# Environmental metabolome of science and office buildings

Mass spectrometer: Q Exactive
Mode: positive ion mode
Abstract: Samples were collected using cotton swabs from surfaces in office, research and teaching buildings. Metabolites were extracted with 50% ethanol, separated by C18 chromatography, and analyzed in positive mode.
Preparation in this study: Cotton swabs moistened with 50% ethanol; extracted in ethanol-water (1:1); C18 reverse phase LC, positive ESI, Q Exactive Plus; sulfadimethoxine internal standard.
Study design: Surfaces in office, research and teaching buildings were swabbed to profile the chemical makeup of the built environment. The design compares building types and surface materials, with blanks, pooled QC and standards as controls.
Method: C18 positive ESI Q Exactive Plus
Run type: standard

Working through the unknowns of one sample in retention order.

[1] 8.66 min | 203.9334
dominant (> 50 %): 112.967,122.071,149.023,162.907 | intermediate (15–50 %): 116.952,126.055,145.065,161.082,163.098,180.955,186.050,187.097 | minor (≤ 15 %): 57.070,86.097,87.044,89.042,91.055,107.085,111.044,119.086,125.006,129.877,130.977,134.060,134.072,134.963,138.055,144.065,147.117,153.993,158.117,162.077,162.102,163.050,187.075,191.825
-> Unknown.

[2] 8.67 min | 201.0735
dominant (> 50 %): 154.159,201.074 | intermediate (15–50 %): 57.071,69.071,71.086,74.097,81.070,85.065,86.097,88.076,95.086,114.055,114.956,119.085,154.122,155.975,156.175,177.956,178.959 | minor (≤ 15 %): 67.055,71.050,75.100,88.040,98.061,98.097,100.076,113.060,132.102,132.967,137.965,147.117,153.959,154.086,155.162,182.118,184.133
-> Low-mass fragments fit 98.061 C5H8NO+, 85.065 C5H9O+, 71.086 C5H11+, 71.050 C4H7O+, 69.071 C5H9+, 57.071 C4H9+.

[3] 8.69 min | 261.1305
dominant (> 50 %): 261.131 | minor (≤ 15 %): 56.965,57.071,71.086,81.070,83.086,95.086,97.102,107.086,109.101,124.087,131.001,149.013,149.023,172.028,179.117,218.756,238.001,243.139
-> Low-mass fragments fit 124.087 C6H10N3+, 109.101 C8H13+, 107.086 C8H11+, 95.086 C7H11+, 83.086 C6H11+, 81.070 C6H9+, 71.086 C5H11+, 57.071 C4H9+.

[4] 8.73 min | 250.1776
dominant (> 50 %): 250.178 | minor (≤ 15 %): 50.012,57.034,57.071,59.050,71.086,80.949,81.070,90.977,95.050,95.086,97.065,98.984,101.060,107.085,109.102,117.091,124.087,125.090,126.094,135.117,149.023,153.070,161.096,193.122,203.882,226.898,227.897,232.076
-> Ion formula C13H25NNaO2+; adduct and structure open. This ion alone may not settle the call.

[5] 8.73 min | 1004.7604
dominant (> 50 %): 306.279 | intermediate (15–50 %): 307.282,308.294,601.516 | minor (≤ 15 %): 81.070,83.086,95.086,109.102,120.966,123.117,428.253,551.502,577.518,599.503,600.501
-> Low-mass fragments fit 109.102 C8H13+, 95.086 C7H11+, 83.086 C6H11+, 81.070 C6H9+.

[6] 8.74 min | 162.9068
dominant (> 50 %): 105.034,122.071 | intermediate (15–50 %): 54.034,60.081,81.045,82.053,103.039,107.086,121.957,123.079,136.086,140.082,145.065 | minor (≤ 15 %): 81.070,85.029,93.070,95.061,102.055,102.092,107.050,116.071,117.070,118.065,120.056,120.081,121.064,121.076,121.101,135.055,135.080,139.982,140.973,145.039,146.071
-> No annotation.

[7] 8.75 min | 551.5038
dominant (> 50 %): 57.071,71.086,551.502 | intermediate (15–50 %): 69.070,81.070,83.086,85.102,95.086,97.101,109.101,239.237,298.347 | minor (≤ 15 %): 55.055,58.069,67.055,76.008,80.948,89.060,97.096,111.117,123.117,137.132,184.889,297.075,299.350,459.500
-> Best ion formula, uncertain: C35H67O4+.
Peak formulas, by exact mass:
  551.502 precursor
  239.237 C16H31O+
  123.117 C9H15+
  111.117 C8H15+
  109.101 C8H13+
  97.101 C7H13+
  95.086 C7H11+
  85.102 C6H13+
  83.086 C6H11+
  81.070 C6H9+
  71.086 C5H11+
  69.070 C5H9+
  67.055 C5H7+
  57.071 C4H9+
  55.055 C4H7+

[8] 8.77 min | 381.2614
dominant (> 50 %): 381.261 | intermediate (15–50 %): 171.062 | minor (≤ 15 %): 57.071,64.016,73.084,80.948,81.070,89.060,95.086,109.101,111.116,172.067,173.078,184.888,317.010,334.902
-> Best ion formula, uncertain: C20H38NaO5+. (p = 0.67).
Peak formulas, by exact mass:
  381.261 precursor
  173.078 C6H14NaO4+
  171.062 C6H12NaO4+
  95.086 C7H11+
  57.071 C4H9+

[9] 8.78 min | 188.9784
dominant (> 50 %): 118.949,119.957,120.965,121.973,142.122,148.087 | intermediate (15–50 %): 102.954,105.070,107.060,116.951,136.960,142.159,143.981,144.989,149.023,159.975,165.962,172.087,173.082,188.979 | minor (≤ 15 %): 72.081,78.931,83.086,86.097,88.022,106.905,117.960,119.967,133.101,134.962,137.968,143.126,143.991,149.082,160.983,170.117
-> Likely inorganic or metal-containing ion. (p = 0.80)

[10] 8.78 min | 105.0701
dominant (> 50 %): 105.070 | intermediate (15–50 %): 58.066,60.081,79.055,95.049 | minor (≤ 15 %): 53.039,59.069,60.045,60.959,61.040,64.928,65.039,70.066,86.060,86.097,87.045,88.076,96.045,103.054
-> Low-mass fragments fit 103.054 C8H7+, 79.055 C6H7+, 65.039 C5H5+, 53.039 C4H5+.

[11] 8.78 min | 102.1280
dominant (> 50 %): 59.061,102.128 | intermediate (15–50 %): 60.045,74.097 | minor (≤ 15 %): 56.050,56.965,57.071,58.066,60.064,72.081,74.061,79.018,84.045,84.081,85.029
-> Ion formula C6H16N+; adduct and structure open. Much of the strong signal is not assigned to this ion.

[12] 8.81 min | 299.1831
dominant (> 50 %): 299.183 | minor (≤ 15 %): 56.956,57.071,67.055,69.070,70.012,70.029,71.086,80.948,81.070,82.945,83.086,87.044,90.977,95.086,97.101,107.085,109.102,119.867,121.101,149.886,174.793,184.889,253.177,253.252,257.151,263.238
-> Best ion formula, uncertain: C14H28NaO5+. (p = 0.70).
Ranked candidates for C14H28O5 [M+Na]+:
  2,3,14-trihydroxytetradecanoic acid, O=C(O)C(O)C(O)CCCCCCCCCCCO: 0.18
  not listed: 0.82
Peak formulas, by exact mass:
  299.183 precursor
  253.177 C13H26NaO3+ loss of CH2O2
  121.101 C9H13+
  109.102 C8H13+
  107.085 C8H11+
  97.101 C7H13+
  95.086 C7H11+
  87.044 C4H7O2+
  83.086 C6H11+
  81.070 C6H9+
  71.086 C5H11+
  69.070 C5H9+
  67.055 C5H7+
  57.071 C4H9+

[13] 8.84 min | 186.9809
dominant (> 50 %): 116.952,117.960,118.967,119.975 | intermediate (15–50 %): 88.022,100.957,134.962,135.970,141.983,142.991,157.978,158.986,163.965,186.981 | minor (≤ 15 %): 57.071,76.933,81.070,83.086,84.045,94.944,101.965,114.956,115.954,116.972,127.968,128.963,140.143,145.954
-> Likely inorganic or metal-containing ion. (p = 0.80)

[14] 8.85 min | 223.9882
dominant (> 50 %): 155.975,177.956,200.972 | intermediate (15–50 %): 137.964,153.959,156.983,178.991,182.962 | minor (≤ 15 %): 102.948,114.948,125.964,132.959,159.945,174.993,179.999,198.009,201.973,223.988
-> Likely inorganic or metal-containing ion. (p = 0.80)

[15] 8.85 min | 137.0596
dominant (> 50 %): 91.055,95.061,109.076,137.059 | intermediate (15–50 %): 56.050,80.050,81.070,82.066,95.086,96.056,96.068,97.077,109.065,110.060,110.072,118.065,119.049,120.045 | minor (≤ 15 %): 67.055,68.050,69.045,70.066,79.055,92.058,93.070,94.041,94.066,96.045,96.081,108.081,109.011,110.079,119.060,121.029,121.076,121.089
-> Likely formula C8H8O2 ([M+H]+, ion C8H9O2+).
